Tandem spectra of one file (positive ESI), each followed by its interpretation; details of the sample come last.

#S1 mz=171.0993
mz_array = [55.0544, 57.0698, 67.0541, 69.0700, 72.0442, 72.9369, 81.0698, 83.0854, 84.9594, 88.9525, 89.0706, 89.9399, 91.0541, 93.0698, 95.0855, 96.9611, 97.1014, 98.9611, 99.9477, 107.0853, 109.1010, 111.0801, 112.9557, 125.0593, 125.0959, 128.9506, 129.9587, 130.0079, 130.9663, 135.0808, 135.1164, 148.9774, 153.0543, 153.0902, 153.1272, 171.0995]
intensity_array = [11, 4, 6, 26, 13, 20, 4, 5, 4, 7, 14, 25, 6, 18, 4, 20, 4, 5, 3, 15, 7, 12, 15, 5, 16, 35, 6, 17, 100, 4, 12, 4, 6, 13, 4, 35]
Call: No formula scored well. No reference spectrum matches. Elutes at 8.3 min.

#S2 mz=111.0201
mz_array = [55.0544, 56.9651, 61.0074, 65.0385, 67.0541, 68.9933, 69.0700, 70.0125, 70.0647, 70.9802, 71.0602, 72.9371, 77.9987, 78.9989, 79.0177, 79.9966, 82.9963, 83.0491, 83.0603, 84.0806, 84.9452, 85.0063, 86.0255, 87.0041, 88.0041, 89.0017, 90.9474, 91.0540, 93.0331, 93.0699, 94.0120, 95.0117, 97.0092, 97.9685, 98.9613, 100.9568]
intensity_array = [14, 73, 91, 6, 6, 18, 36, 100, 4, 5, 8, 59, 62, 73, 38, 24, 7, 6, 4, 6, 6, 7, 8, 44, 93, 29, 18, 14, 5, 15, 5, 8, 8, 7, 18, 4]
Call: No formula scored well. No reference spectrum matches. Elutes at 8.3 min.

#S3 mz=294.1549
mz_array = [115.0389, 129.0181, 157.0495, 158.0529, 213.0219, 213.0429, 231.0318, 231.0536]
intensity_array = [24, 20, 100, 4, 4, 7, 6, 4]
assignment = ["C5H7O3+", "C5H5O4+", "C7H9O4+", "", "", "", "", ""]
Call: Likely Triethyl citrate, CCOC(=O)CC(O)(CC(=O)OCC)C(=O)OCC (C12H20O7, [M+NH4]+). Class: Carboxylic acids and derivatives. (p = 0.86). Elutes at 8.3 min.
Chance of each structure for C12H20O7 [M+NH4]+: Triethyl citrate, CCOC(=O)CC(O)(CC(=O)OCC)C(=O)OCC 86%; none of these 14%

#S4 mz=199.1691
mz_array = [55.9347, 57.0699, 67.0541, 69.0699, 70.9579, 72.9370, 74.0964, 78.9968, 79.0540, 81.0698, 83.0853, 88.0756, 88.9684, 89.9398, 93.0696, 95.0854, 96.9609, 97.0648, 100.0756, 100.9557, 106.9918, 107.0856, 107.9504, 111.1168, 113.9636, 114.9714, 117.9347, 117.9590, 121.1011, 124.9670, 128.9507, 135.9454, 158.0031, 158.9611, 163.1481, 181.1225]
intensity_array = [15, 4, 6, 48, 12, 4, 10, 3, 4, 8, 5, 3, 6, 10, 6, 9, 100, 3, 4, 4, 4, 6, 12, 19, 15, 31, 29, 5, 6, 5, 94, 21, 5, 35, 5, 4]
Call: Tentative composition C12H23O2+. Some main peaks are unassigned, so the spectrum may be mixed. Elutes at 8.3 min.

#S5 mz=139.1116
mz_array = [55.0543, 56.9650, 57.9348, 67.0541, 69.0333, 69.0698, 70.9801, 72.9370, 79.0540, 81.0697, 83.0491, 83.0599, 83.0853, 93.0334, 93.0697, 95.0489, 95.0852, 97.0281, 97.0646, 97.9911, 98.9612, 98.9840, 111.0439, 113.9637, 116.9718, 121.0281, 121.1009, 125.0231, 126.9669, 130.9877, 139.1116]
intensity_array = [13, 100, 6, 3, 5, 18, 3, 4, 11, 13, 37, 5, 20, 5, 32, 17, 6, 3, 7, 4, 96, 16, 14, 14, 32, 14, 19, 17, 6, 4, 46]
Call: The ion is C9H15O+. Some main peaks are unassigned, so the spectrum may be mixed. Elutes at 8.3 min.

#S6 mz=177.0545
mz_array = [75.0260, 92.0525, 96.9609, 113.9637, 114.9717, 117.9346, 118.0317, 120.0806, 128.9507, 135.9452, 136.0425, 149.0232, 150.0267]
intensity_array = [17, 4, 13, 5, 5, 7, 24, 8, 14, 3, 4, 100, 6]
assignment = ["", "", "", "", "", "", "", "", "", "", "", "C8H5O3+", ""]
Call: Tentative composition C10H9O3+. Possibly formed in the source. (p = 0.78). Elutes at 8.3 min.

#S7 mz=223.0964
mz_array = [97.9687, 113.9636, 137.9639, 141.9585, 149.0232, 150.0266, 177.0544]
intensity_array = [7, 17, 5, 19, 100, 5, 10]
assignment = ["", "", "", "", "C8H5O3+", "", "C10H9O3+"]
Call: Tentatively Diethyl phthalate, CCOC(=O)c1ccccc1C(=O)OCC (C12H14O4, [M+H]+). Class: Benzene and substituted derivatives. (p = 0.58). Elutes at 8.3 min.
Chance of each structure for C12H14O4 [M+H]+: Diethyl phthalate, CCOC(=O)c1ccccc1C(=O)OCC 58%; none of these 42%

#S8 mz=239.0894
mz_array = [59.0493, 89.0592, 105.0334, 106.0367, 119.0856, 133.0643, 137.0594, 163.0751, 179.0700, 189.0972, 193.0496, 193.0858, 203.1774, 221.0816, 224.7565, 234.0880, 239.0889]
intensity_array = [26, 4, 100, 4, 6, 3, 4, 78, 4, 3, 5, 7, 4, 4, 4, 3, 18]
assignment = ["C3H7O+", "C4H9O2+", "C7H5O+", "", "C9H11+", "", "", "C10H11O2+", "C10H11O3+", "", "", "", "", "", "", "", "C10H16NaO5+ (precursor)"]
Call: Tentatively Lactone G (AA-DEG), O=C1CCCCC(=O)OCCOCCO1 (C10H16O5, [M+Na]+). Another ion of the same compound would help confirm this. (p = 0.56). Elutes at 8.3 min.

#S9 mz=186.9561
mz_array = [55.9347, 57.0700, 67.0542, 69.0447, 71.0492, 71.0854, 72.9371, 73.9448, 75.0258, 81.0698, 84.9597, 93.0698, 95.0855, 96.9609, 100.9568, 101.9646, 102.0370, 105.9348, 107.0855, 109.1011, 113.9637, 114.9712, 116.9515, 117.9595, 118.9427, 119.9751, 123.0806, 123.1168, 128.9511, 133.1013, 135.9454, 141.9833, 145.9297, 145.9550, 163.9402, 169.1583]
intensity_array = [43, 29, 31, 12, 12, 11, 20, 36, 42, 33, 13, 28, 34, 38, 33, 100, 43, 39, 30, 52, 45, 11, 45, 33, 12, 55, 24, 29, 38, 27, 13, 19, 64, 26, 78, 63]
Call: Likely inorganic or metal-containing ion. (p = 0.80). Elutes at 8.3 min.

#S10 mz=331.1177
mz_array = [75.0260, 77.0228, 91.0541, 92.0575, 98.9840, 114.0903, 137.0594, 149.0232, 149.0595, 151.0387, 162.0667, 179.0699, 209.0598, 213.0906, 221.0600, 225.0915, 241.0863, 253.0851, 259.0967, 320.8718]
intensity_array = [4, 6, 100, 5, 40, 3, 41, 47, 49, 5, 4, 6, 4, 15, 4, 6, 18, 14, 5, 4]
assignment = ["", "C2H5O3+", "C7H7+", "", "", "", "C8H9O2+", "C8H5O3+", "C9H9O2+", "C8H7O3+", "", "C10H11O3+", "C14H9O2+", "C14H13O2+", "C15H9O2+", "C15H13O2+", "C15H13O3+", "C16H13O3+", "C15H15O4+", ""]
Call: Ion C18H19O6+, likely [M+H]+ of C18H18O6; structure open. (p = 0.84). Elutes at 8.3 min.

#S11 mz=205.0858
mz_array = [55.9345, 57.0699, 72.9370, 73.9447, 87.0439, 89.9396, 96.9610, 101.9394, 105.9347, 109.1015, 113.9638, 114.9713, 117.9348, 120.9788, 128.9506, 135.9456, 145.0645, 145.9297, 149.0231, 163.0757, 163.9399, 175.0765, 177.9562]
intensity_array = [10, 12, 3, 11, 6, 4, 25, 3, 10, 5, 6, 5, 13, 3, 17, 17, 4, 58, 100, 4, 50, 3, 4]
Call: Tentative composition C12H13O3+. Possibly formed in the source. Some main peaks are unassigned, so the spectrum may be mixed. Elutes at 8.4 min.

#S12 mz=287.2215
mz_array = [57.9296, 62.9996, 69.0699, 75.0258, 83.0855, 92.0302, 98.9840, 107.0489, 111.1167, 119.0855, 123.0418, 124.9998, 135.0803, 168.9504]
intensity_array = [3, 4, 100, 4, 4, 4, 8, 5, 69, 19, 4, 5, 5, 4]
assignment = ["", "", "C5H9+", "", "C6H11+", "", "", "C7H7O+", "C8H15+", "C9H11+", "", "", "C9H11O+", ""]
Call: Likely 2,2,4-Trimethyl-1,3-pentadienol diisobutyrate, CC(C)C(=O)OCC(C)(C)C(OC(=O)C(C)C)C(C)C or a close isomer (C16H30O4, [M+H]+). Class: Carboxylic acids and derivatives. (p = 0.86). Elutes at 8.4 min.
Chance of each structure for C16H30O4 [M+H]+: 2,2,4-Trimethyl-1,3-pentadienol diisobutyrate, CC(C)C(=O)OCC(C)(C)C(OC(=O)C(C)C)C(C)C 47%; none of these 53%

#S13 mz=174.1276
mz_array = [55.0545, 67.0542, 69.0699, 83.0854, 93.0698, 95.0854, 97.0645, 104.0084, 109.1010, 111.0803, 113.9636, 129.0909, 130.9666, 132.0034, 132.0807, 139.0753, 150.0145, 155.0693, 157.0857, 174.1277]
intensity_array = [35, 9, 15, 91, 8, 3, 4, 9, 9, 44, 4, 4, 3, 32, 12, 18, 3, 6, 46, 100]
assignment = ["C4H7+", "C5H7+", "C5H9+", "C6H11+", "C7H9+", "", "", "", "C8H13+", "", "", "", "", "", "C9H10N+", "", "", "", "", "C12H16N+ (precursor)"]
Call: The ion is C12H16N+. This scan alone may not settle the call. (p = 0.97). Elutes at 8.4 min.

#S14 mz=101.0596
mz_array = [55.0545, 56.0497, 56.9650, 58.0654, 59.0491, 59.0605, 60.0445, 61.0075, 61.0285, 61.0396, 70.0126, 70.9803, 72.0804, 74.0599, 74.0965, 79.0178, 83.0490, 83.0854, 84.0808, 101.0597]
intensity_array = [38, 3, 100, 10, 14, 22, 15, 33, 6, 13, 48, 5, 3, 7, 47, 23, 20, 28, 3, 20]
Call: The ion is C5H9O2+. Possibly formed in the source. Some main peaks are unassigned, so the spectrum may be mixed. Elutes at 8.4 min.

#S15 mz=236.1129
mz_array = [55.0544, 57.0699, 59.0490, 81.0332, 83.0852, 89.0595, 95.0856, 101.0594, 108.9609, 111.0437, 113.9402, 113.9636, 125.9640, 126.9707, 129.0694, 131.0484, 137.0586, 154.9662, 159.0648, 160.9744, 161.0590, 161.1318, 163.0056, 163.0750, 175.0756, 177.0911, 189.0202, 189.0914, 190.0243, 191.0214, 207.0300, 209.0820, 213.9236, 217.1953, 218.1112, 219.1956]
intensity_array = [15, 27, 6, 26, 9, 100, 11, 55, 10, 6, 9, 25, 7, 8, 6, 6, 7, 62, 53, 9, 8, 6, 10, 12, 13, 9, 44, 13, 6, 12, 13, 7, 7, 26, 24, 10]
assignment = ["C4H7+", "C4H9+", "C3H7O+", "C5H5O+", "C6H11+", "C4H9O2+", "C7H11+", "C5H9O2+", "", "C6H7O2+", "", "", "", "", "", "", "C8H9O2+", "", "C7H11O4+", "", "", "", "", "", "", "", "", "", "", "", "", "", "", "", "", ""]
Call: Tentative composition C9H18NO6+. (p = 0.83). Elutes at 8.4 min.

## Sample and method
The study covers: Bacteria, Fungi
MS platform: Q Exactive Plus
Study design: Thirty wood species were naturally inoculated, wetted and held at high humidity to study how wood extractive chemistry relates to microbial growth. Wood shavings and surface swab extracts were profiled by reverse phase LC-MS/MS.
Material: wood shavings extract
Extract: 50% methanol soak
Method: reverse phase LC-MS/MS, Q Exactive Plus
Project: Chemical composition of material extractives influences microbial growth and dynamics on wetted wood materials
